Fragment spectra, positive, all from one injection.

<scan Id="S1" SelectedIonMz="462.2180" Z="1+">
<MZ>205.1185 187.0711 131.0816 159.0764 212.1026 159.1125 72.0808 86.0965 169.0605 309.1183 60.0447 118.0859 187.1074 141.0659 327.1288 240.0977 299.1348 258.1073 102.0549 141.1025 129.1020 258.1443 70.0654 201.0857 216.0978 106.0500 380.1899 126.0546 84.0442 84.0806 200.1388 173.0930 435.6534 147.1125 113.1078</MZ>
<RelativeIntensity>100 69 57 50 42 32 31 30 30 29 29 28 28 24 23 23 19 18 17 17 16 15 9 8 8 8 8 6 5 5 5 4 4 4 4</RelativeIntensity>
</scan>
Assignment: Ion C18H32N5O9+, likely [M+H]+ of C18H31N5O9; structure open. A better scan would help confirm this. RT 2.3 min.
Fragment ions: 60.0447 C2H6NO+; 70.0654 C4H8N+; 72.0808 C4H10N+; 84.0442 C4H6NO+; 84.0806 C5H10N+; 86.0965 C5H12N+; 102.0549 C4H8NO2+; 106.0500 C3H8NO3+; 118.0859 C5H12NO2+; 126.0546 C6H8NO2+; 129.1020 C6H13N2O+; 131.0816 C5H11N2O2+; 141.0659 C6H9N2O2+; 141.1025 C7H13N2O+; 147.1125 C6H15N2O2+; 159.0764 C6H11N2O3+; 159.1125 C7H15N2O2+; 169.0605 C7H9N2O3+; 187.0711 C7H11N2O4+; 187.1074 C8H15N2O3+; 200.1388 C9H18N3O2+; 205.1185 C8H17N2O4+; 212.1026 C9H14N3O3+; 216.0978 C8H14N3O4+; 240.0977 C10H14N3O4+; 258.1073 C10H16N3O5+; 258.1443 C11H20N3O4+; 299.1348 C12H19N4O5+; 309.1183 C12H21O9+; 327.1288 C13H19N4O6+
Possible structures for C18H31N5O9 [M+H]+ (probability): CCC(C)C(NC(=O)C(CC(=O)O)NC(=O)C(CCC(N)=O)NC(=O)C(N)CO)C(=O)O (in silico) (0.07); CC(C)CC(NC(=O)C(CC(=O)O)NC(=O)C(CCC(N)=O)NC(=O)C(N)CO)C(=O)O (in silico) (0.03); none of these (0.90)

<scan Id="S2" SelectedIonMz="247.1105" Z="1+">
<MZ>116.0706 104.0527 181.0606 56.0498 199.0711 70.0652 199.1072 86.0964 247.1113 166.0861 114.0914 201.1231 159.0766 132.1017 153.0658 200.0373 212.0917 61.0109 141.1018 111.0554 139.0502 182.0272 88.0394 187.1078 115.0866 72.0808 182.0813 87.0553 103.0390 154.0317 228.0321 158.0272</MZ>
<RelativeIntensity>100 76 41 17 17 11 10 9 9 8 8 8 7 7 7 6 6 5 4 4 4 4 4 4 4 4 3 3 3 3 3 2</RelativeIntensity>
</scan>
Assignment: Likely Methionylproline, CSCCC(N)C(=O)N1CCCC1C(=O)O or a close isomer (C10H18N2O3S, [M+H]+). Likely class: Carboxylic acids and derivatives. RT 2.4 min.
Fragment ions: 56.0498 C3H6N+; 61.0109 C2H5S+; 70.0652 C4H8N+; 86.0964 C5H12N+; 104.0527 C4H10NS+; 111.0554 C5H7N2O+; 114.0914 C6H12NO+; 116.0706 C5H10NO2+; 132.1017 C6H14NO2+; 139.0502 C6H7N2O2+; 141.1018 C7H13N2O+; 153.0658 C7H9N2O2+; 159.0766 C6H11N2O3+; 166.0861 C9H12NO2+; 199.1072 C9H15N2O3+; 201.1231 C9H17N2O3+; 247.1113 precursor
Possible structures for C10H18N2O3S [M+H]+ (probability): Methionylproline, CSCCC(N)C(=O)N1CCCC1C(=O)O (0.72); none of these (0.28)

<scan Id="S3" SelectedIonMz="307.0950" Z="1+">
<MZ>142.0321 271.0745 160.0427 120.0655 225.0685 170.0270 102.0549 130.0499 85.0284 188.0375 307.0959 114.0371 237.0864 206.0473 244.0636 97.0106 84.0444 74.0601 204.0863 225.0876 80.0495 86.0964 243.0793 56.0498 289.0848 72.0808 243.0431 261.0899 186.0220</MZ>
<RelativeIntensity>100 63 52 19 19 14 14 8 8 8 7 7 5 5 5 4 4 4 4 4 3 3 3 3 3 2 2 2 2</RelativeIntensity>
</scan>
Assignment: Ion C11H19N2O6S+, likely [M+H]+ of C11H18N2O6S; structure open. Likely class: Carboxylic acids and derivatives. RT 2.3 min.
Fragment ions: 74.0601 C3H8NO+; 84.0444 C4H6NO+; 85.0284 C4H5O2+; 97.0106 C5H5S+; 102.0549 C4H8NO2+; 114.0371 C5H8NS+; 120.0655 C4H10NO3+; 130.0499 C5H8NO3+; 142.0321 C6H8NOS+; 160.0427 C6H10NO2S+; 170.0270 C7H8NO2S+; 188.0375 C7H10NO3S+; 204.0863 C8H14NO5+; 206.0473 C7H12NO4S+; 225.0685 C10H13N2O2S+; 237.0864 C11H13N2O4+; 244.0636 C10H14NO4S+; 271.0745 C11H15N2O4S+; 307.0959 precursor

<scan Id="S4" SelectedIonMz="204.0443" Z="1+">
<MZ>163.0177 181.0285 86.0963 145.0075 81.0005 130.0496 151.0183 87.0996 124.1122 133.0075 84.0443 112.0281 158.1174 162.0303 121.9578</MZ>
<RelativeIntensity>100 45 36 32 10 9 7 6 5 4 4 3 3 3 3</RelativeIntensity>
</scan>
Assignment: Small ions: 130.0496 C5H8NO3+. Formula: undetermined. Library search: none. RT 2.0 min.

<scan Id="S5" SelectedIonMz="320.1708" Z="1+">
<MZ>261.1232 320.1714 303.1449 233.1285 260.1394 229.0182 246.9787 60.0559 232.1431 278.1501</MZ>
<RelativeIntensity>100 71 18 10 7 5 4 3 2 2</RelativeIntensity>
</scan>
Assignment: [M+H]+ of C15H21N5O3; a weak lead is N=C(N)NCCCC1NC(=O)C(Cc2ccc(O)cc2)NC1=O or something close to it. RT 2.0 min.
Fragment ions: 233.1285 C13H17N2O2+; 260.1394 C14H18N3O2+; 261.1232 C14H17N2O3+; 303.1449 C15H19N4O3+; 320.1714 precursor
Possible structures for C15H21N5O3 [M+H]+ (probability): N=C(N)NCCCC1NC(=O)C(Cc2ccc(O)cc2)NC1=O (0.62); none of these (0.38)

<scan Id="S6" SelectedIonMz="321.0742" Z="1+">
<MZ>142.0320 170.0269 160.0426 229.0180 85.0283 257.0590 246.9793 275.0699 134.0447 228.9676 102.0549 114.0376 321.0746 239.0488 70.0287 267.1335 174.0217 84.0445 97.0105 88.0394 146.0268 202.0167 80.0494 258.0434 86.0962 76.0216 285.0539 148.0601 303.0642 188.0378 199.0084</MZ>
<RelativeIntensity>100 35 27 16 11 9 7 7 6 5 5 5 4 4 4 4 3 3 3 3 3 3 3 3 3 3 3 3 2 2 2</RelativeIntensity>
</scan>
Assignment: Candidate ion formulas, none certain: C11H17N2O7S+, score 0.56. Top candidate: [M+H]+ of C11H16N2O7S. If C11H17N2O7S+: peaks explained: 275.0699 C10H15N2O5S+, 257.0590 C10H13N2O4S+, 170.0269 C7H8NO2S+, 160.0426 C6H10NO2S+, 142.0320 C6H8NOS+, 134.0447 C4H8NO4+, 114.0376 C5H8NS+, 102.0549 C4H8NO2+, 85.0283 C4H5O2+. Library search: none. RT 2.1 min.

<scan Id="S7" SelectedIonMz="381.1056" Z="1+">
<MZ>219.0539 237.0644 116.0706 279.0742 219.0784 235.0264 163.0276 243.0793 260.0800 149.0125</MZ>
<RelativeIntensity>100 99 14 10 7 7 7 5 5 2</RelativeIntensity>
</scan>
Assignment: Losses from the precursor: C6H10O5 to 219.0539. Small ions: 116.0706 C5H10NO2+. Formula: undetermined. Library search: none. RT 1.7 min.

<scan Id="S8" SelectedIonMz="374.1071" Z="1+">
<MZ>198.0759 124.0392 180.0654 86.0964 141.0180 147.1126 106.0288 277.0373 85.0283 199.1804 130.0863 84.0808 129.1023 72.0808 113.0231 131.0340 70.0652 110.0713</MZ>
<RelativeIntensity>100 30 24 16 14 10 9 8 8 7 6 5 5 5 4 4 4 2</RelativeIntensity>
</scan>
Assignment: Ion C15H20NO10+, likely [M+H]+ of C15H19NO10; structure open. Likely class: Organooxygen compounds. RT 2.2 min.
Fragment ions: 70.0652 C4H8N+; 72.0808 C4H10N+; 84.0808 C5H10N+; 85.0283 C4H5O2+; 86.0964 C5H12N+; 106.0288 C6H4NO+; 113.0231 C5H5O3+; 124.0392 C6H6NO2+; 130.0863 C6H12NO2+; 131.0340 C5H7O4+; 141.0180 C6H5O4+; 180.0654 C9H10NO3+; 198.0759 C9H12NO4+
Possible structures for C15H19NO10 [M+H]+ (probability): O=C(OCC(O)COC1OC(C(=O)O)C(O)C(O)C1O)c1cccnc1 (in silico) (0.08); O=C(OCC(CO)OC1OC(C(=O)O)C(O)C(O)C1O)c1cccnc1 (in silico) (0.04); none of these (0.88)

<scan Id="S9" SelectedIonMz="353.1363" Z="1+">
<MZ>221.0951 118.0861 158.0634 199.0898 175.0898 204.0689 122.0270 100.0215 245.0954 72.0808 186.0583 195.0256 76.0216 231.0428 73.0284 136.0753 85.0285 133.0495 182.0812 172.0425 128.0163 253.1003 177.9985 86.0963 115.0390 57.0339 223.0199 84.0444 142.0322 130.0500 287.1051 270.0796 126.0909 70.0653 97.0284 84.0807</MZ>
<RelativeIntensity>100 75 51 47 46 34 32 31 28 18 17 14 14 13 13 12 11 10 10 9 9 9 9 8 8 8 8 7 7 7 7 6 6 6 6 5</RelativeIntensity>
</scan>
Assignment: Losses from the precursor: C5H8O4 to 221.0951. Candidate ion formulas, none certain: C13H25N2O7S+, score 0.67. If C13H25N2O7S+: main product ions: 287.1051 C12H19N2O4S+, 270.0796 C12H16NO4S+, 253.1003 C12H17N2O2S+, 245.0954 C10H17N2O3S+, 221.0951 C8H17N2O3S+, 204.0689 C8H14NO3S+, 199.0898 C9H15N2OS+, 195.0256 C4H7N2O7+, 186.0583 C8H12NO2S+, 182.0812 C9H12NO3+, 177.9985 C4H4NO7+, 175.0898 C7H15N2OS+, 172.0425 C7H10NO2S+, 158.0634 C7H12NOS+, 142.0322 C6H8NOS+, 136.0753 C8H10NO+, 133.0495 C5H9O4+, 130.0500 C5H8NO3+, 128.0163 C5H6NOS+, 126.0909 C7H12NO+, 122.0270 C3H8NO2S+, 118.0861 C5H12NO2+, 115.0390 C5H7O3+, 100.0215 C4H6NS+, 97.0284 C5H5O2+, 86.0963 C5H12N+, 85.0285 C4H5O2+, 84.0807 C5H10N+, 84.0444 C4H6NO+, 76.0216 C2H6NS+, 73.0284 C3H5O2+, 72.0808 C4H10N+, 70.0653 C4H8N+, 57.0339 C3H5O+. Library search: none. RT 2.2 min.

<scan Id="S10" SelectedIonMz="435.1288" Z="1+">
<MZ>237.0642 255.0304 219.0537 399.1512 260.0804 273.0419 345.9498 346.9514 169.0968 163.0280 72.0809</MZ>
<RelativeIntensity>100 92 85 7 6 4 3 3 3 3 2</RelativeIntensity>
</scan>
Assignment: Candidate ion formulas, none certain: C17H24N4NaO6S+, score 0.08. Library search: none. RT 1.9 min.

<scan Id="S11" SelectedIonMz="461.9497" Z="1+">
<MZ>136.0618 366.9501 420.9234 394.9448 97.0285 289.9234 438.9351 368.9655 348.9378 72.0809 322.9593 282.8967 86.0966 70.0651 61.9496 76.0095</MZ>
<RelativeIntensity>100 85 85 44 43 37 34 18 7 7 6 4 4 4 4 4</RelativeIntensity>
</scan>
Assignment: Likely inorganic or metal-containing ion. RT 2.1 min.

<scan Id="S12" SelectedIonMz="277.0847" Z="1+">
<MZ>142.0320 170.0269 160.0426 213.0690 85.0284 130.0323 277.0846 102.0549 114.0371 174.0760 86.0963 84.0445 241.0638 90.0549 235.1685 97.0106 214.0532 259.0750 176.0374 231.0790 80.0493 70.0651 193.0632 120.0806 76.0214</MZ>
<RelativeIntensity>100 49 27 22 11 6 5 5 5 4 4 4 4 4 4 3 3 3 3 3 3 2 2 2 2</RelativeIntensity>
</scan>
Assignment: Ion formula probably C10H17N2O5S+. Likely class: Carboxylic acids and derivatives. RT 2.4 min.
Fragment ions: 85.0284 C4H5O2+; 86.0963 C5H12N+; 102.0549 C4H8NO2+; 114.0371 C5H8NS+; 130.0323 C5H8NOS+; 142.0320 C6H8NOS+; 160.0426 C6H10NO2S+; 170.0269 C7H8NO2S+; 174.0760 C7H12NO4+; 213.0690 C9H13N2O2S+; 277.0846 precursor

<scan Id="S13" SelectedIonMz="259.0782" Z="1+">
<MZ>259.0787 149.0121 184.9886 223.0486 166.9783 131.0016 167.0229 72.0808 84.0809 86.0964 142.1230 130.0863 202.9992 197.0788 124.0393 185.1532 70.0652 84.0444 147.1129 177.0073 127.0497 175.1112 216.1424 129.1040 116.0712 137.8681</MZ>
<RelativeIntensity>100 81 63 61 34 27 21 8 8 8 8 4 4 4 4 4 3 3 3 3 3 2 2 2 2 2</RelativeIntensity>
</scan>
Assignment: Formula: undetermined. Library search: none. RT 2.0 min.

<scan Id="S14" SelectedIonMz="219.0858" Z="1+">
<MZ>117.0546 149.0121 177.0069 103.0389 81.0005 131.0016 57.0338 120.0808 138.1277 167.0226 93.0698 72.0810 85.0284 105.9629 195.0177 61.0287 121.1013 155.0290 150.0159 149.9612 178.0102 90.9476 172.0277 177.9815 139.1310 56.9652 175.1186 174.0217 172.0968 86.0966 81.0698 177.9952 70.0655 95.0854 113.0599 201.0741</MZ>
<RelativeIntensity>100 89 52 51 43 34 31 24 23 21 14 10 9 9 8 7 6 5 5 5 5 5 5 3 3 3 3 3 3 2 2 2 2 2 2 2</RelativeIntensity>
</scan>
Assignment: Losses from the precursor: C6H10O5 to 57.0338. Small ions: 121.1013 C9H13+, 120.0808 C8H10N+, 117.0546 C5H9O3+, 103.0389 C4H7O3+, 85.0284 C4H5O2+, 72.0810 C4H10N+, 61.0287 C2H5O2+, 57.0338 C3H5O+. Formula: undetermined. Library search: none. RT 2.0 min.

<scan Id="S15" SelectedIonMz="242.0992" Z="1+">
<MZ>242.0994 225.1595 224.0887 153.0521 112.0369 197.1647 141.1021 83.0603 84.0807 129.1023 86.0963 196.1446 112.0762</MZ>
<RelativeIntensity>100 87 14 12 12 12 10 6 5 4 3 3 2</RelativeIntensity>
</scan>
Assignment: Ion formula C9H17NNaO5+; adduct and structure open. RT 2.4 min.

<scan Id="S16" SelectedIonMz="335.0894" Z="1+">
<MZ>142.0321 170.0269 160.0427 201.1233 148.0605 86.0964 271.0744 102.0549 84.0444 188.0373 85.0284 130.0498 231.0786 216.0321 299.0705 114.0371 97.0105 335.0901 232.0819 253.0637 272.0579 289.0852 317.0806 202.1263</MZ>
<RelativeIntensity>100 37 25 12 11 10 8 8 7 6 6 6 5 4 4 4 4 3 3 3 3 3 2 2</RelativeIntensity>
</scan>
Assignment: Ion C12H19N2O7S+, likely [M+H]+ of C12H18N2O7S; structure open. RT 2.3 min.
Fragment ions: 84.0444 C4H6NO+; 85.0284 C4H5O2+; 86.0964 C5H12N+; 102.0549 C4H8NO2+; 130.0498 C5H8NO3+; 142.0321 C6H8NOS+; 148.0605 C5H10NO4+; 160.0427 C6H10NO2S+; 170.0269 C7H8NO2S+; 188.0373 C7H10NO3S+; 201.1233 C9H17N2O3+; 271.0744 C11H15N2O4S+; 335.0901 precursor

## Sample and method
Organism or sample type: Nasua nasua
Mass spectrometer: Q Exactive
Study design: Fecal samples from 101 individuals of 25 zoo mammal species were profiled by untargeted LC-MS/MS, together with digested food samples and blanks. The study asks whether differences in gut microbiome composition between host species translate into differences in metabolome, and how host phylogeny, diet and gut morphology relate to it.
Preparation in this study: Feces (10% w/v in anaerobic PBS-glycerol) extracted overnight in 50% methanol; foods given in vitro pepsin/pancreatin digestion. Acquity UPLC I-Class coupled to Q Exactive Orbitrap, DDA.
Material: feces
Extract: 50% methanol
Method: LC-MS/MS, Q Exactive, DDA
Title: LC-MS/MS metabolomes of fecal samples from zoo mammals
Keywords: Feces
